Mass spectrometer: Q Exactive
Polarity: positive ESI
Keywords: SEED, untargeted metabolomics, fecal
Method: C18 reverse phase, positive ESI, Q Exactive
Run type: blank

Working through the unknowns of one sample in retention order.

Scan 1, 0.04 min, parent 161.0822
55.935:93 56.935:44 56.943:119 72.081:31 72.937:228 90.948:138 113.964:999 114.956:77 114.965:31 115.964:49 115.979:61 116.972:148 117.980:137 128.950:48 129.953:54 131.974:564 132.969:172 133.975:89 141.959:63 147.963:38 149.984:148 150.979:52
Likely inorganic or metal-containing ion. (p = 0.80)

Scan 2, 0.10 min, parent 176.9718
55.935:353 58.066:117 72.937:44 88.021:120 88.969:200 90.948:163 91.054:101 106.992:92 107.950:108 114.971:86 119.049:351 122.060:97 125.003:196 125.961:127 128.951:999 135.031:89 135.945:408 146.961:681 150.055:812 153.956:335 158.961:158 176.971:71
Neutral losses: H2O to 158.961, CH2O to 146.961.

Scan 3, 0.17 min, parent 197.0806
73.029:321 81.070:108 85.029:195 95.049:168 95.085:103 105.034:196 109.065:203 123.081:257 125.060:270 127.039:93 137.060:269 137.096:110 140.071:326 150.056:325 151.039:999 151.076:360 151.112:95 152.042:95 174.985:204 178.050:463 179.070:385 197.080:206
Ion C10H13O4+, likely [M+H]+ of C10H12O4; structure open. (p = 0.84).
Fragment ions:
197.080 C10H13O4+ (precursor)
179.070 C10H11O3+ (H2O lost)
151.076 C9H11O2+ (CH2O2 lost)
151.039 C8H7O3+ (C2H6O lost)
137.060 C8H9O2+ (C2H4O2 lost)
127.039 C6H7O3+ (C4H6O lost)
125.060 C7H9O2+ (C3H4O2 lost)
123.081 C8H11O+ (C2H2O3 lost)
109.065 C7H9O+ (C3H4O3 lost)
105.034 C7H5O+ (C3H8O3 lost)
95.085 C7H11+
95.049 C6H7O+
85.029 C4H5O2+
81.070 C6H9+
73.029 C3H5O2+

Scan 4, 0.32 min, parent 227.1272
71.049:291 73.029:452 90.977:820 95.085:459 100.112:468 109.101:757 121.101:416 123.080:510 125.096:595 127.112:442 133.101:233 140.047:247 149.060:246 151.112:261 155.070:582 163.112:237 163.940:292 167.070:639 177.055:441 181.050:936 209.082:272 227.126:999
Ion formula probably C12H19O4+. This scan alone may not settle the call. (p = 0.87).
Fragment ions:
227.126 C12H19O4+ (precursor)
167.070 C9H11O3+ (C3H8O lost)
163.112 C11H15O+ (CH2O2 + H2O lost)
155.070 C8H11O3+ (C4H8O lost)
151.112 C10H15O+ (C2H4O3 lost)
149.060 C9H9O2+ (C3H10O2 lost)
140.047 C7H8O3+•
133.101 C10H13+ (C2H6O4 lost)
127.112 C8H15O+
125.096 C8H13O+
123.080 C8H11O+
121.101 C9H13+
109.101 C8H13+
95.085 C7H11+
73.029 C3H5O2+
71.049 C4H7O+

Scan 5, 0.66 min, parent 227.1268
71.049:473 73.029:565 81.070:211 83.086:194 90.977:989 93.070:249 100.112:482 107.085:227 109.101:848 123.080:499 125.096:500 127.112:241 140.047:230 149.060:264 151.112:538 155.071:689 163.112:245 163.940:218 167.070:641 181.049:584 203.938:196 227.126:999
Ion formula probably C12H19O4+. The call may need more than this one scan. (p = 0.68).
Fragment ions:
227.126 C12H19O4+ (precursor)
167.070 C9H11O3+ (C3H8O lost)
163.112 C11H15O+ (CH2O2 + H2O lost)
155.071 C8H11O3+ (C4H8O lost)
151.112 C10H15O+ (C2H4O3 lost)
149.060 C9H9O2+ (C3H10O2 lost)
140.047 C7H8O3+•
127.112 C8H15O+
125.096 C8H13O+
123.080 C8H11O+
109.101 C8H13+
107.085 C8H11+
93.070 C7H9+
83.086 C6H11+
81.070 C6H9+
73.029 C3H5O2+
71.049 C4H7O+

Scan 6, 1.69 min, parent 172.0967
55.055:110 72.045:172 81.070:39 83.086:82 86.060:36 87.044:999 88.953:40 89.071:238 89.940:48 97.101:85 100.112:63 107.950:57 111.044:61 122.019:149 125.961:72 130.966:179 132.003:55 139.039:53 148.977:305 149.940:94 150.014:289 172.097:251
Ion formula probably C8H14NO3+. (p = 0.72).
Fragment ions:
172.097 C8H14NO3+ (precursor)
111.044 C6H7O2+ (C2H7NO lost)
100.112 C6H14N+ (C2O3 lost)
97.101 C7H13+ (CHNO3 lost)
87.044 C4H7O2+ (C4H7NO lost)
83.086 C6H11+ (C2H3NO3 lost)
72.045 C3H6NO+
55.055 C4H7+

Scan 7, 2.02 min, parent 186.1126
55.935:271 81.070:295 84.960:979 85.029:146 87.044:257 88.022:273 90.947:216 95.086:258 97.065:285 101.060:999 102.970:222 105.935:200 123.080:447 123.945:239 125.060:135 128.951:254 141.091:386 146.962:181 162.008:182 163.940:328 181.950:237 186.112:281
Ion formula probably C9H16NO3+. Another ion of the same compound would help confirm this.

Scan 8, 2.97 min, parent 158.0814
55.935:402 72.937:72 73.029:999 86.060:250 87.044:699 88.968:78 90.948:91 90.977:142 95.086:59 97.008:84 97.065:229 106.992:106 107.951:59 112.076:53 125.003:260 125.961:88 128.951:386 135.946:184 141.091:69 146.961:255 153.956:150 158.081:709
Ion formula probably C7H12NO3+. (p = 0.55).
Fragment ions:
158.081 C7H12NO3+ (precursor)
112.076 C6H10NO+ (CH2O2 lost)
97.065 C6H9O+ (CH3NO2 lost)
87.044 C4H7O2+ (C3H5NO lost)
86.060 C4H8NO+ (C3H4O2 lost)
73.029 C3H5O2+ (C4H7NO lost)

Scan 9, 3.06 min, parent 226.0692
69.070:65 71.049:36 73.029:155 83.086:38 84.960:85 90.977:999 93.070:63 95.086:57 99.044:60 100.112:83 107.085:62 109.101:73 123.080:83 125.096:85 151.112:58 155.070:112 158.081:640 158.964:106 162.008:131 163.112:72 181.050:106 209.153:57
Low-mass fragments fit 95.086 C7H11+, 93.070 C7H9+, 73.029 C3H5O2+, 69.070 C5H9+.

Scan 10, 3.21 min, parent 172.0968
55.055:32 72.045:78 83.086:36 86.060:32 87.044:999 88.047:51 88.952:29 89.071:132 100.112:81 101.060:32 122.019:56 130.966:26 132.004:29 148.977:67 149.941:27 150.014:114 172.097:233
Ion formula probably C8H14NO3+. (p = 0.72).
Fragment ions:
172.097 C8H14NO3+ (precursor)
100.112 C6H14N+ (C2O3 lost)
87.044 C4H7O2+ (C4H7NO lost)
72.045 C3H6NO+

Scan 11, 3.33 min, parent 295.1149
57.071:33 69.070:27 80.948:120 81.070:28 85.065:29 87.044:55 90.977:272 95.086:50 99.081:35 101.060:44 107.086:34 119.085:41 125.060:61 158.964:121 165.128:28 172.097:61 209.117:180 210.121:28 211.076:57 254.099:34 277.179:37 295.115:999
Low-mass fragments fit 165.128 C11H17O+, 119.085 C9H11+, 107.086 C8H11+, 95.086 C7H11+, 87.044 C4H7O2+, 81.070 C6H9+, 69.070 C5H9+, 57.071 C4H9+.

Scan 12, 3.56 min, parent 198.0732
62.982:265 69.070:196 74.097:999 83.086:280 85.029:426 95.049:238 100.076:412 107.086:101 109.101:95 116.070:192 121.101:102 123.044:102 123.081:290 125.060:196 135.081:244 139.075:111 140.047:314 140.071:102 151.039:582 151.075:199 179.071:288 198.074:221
Ion formula probably C7H13NNaO4+. (p = 0.65).
Fragment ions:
198.074 C7H13NNaO4+ (precursor)
140.071 C7H10NO2+ (H3NaO2 lost)
140.047 C7H8O3+•
125.060 C7H9O2+ (H4NNaO2 lost)
123.044 C7H7O2+ (H6NNaO2 lost)
116.070 C5H10NO2+ (C2H3NaO2 lost)
100.076 C5H10NO+ (C2H3NaO3 lost)
95.049 C6H7O+
85.029 C4H5O2+
83.086 C6H11+
74.097 C4H12N+
69.070 C5H9+

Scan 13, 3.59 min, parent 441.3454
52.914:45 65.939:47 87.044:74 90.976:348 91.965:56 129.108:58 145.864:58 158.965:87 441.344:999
Composition C26H46N2NaO2+; not identified further. Another ion of the same compound would help confirm this.

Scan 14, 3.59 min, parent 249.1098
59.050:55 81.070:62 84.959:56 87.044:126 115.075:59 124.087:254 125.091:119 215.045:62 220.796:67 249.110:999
Ion C12H18NaO4+, likely [M+Na]+ of C12H18O4; structure open. (p = 0.74).
Ranked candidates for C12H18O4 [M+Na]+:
Dibutyl squarate, CCCCOc1c(OCCCC)c(=O)c1=O 0.34
other 0.66
Fragment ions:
249.110 C12H18NaO4+ (precursor)
115.075 C6H11O2+
87.044 C4H7O2+
81.070 C6H9+
59.050 C3H7O+

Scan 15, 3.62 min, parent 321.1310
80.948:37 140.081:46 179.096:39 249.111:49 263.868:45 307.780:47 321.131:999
Composition C15H22NaO6+; not identified further. This scan alone may not settle the call.

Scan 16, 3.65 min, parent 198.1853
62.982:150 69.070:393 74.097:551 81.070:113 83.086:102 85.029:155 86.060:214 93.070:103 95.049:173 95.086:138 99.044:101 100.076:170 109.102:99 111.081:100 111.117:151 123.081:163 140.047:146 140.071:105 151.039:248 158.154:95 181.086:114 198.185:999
Ion C12H24NO+, likely [M+H]+ of C12H23NO; structure open. (p = 0.81).
Fragment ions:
198.185 C12H24NO+ (precursor)
158.154 C9H20NO+ (C3H4 lost)
111.117 C8H15+ (C4H9NO lost)
111.081 C7H11O+ (C5H13N lost)
109.102 C8H13+ (C4H11NO lost)
100.076 C5H10NO+ (C7H14 lost)
95.086 C7H11+
95.049 C6H7O+
93.070 C7H9+
86.060 C4H8NO+
83.086 C6H11+
81.070 C6H9+
74.097 C4H12N+
69.070 C5H9+

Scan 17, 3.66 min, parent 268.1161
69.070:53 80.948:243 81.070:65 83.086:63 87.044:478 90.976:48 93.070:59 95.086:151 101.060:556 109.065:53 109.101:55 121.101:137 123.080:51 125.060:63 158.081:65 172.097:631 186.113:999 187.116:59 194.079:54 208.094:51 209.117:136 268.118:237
Low-mass fragments fit 121.101 C9H13+, 109.101 C8H13+, 95.086 C7H11+, 93.070 C7H9+, 87.044 C4H7O2+, 83.086 C6H11+, 81.070 C6H9+, 69.070 C5H9+. Ranked ion formulas (unconfirmed): C13H18NO5+, score 0.18.

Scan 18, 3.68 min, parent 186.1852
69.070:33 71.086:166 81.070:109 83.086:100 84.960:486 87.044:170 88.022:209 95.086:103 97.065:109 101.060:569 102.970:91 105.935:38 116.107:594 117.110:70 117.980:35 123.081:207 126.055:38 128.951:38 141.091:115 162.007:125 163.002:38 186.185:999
Ion C11H24NO+, likely [M+H]+ of C11H23NO; structure open.

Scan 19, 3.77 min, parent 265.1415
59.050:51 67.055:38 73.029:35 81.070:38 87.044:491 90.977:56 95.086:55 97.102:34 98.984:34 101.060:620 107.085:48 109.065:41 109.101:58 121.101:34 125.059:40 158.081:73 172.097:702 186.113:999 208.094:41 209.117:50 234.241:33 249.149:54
Ion formula probably C15H21O4+. The call may need more than this one scan. Much of the strong signal is not assigned to this ion.

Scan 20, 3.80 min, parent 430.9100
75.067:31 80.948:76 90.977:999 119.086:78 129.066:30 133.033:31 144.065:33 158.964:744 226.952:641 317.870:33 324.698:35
Likely inorganic or metal-containing ion. (p = 0.80)

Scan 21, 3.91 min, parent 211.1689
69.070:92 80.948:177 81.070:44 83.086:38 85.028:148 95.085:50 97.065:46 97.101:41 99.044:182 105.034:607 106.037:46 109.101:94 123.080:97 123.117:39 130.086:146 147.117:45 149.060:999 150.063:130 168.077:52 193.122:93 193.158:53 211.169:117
Ion formula probably C13H23O2+. Much of the strong signal is not assigned to this ion.

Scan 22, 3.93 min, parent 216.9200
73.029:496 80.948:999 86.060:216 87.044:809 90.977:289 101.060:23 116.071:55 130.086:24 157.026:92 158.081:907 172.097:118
No confident match or formula.
